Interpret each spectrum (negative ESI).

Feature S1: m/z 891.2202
84.951	3
261.056	3
275.035	5
276.042	2
289.051	11
290.058	10
291.066	4	C18H11O4-
304.038	11
304.074	5
305.045	5
305.082	3
319.061	22	C19H11O5-
320.067	3
334.084	3
364.059	7
366.075	5
379.082	100	C21H15O7-
380.086	5
-> Best ion formula, uncertain: C40H43O23-. Collision energy 27.5.

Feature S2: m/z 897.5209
71.014	36	C3H3O2-
73.029	14	C3H5O2-
83.014	9	C4H3O2-
85.030	24	C4H5O2-
87.009	3	C3H3O3-
89.024	3	C3H5O3-
95.014	4	C5H3O2-
97.029	2	C5H5O2-
99.009	5	C4H3O3-
101.024	26	C4H5O3-
111.009	8	C5H3O3-
113.024	14	C5H5O3-
125.024	1	C6H5O3-
131.035	2	C5H7O4-
159.029	3	C6H7O5-
161.045	5	C6H9O5-
765.480	13	C42H69O12-
897.521	100	C47H77O16- precursor
-> Ion C47H77O16-, likely [M-H]- of C47H78O16; structure open. Collision energy 27.5.

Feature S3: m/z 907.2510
261.055	4
273.056	4
275.035	5
289.051	13
290.058	13	C18H10O4-•
291.066	5	C18H11O4-
304.038	11
304.074	7
305.045	5
305.082	4	C19H13O4-
319.061	28	C19H11O5-
320.068	4
334.085	5
364.059	8
366.074	6
379.082	100	C21H15O7-
380.086	4
907.251	7	C41H47O23- precursor
-> Ion C41H47O23-, likely [M-H]- of C41H48O23; structure open. Class: Lignan glycosides. Collision energy 27.5.
Candidates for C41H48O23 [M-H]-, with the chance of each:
- 0.38 Ciliatoside b, COc1cc2c(OC3OCC(O)(COC4OCC(O)C(O)C4O)C3OC3OCC(O)C(OC4OCC(O)(CO)C4O)C3O)c3c(c(-c4ccc5c(c4)OCO5)c2cc1OC)C(=O)OC3
- 0.62 other

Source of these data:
Study organism: Rostellularia procumbens
Acquired on: Q Exactive
Project: Reference metabolome of Rostellularia procumbens, several tissues, redundant spectra removed
